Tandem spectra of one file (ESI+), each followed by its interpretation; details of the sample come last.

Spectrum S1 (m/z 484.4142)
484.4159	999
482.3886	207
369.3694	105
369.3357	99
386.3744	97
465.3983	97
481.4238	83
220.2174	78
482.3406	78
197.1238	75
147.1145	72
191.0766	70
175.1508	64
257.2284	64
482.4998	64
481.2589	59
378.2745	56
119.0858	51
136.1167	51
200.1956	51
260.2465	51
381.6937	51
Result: Fragments with one fitting formula: 119.0858 C9H11+. Retention 630 s.

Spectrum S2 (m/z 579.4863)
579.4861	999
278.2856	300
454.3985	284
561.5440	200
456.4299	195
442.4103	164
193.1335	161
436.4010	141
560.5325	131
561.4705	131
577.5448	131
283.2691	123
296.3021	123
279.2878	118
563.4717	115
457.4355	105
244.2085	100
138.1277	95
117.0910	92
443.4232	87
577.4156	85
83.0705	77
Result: Fragments with one fitting formula: 138.1277 C9H16N+, 117.0910 C6H13O2+. Retention 611 s.

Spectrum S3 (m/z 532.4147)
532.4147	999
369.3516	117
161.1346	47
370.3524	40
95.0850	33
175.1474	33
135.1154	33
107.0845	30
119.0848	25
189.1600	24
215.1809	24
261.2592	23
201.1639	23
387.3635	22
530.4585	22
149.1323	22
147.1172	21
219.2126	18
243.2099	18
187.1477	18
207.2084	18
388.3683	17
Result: Fragments with one fitting formula: 149.1323 C11H17+, 119.0848 C9H11+, 95.0850 C7H11+. Retention 611 s.

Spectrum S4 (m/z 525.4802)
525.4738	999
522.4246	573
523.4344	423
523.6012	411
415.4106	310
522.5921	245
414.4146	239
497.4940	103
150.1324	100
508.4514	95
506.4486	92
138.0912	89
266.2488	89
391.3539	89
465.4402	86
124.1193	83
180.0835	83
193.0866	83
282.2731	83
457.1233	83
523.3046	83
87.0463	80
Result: Mass differences fit NH3 to 508.4514. Fragments with one fitting formula: 138.0912 C8H12NO+. Retention 627 s.

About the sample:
Source: Homo sapiens
MS platform: maXis
Preparation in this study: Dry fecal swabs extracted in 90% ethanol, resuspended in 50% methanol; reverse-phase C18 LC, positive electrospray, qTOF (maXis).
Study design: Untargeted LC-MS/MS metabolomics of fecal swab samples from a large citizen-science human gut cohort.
Clinical group: healthy
Material: feces
Extract: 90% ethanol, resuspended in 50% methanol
Project: AmericanGut3K dataset
Tags: Fecal
Accession: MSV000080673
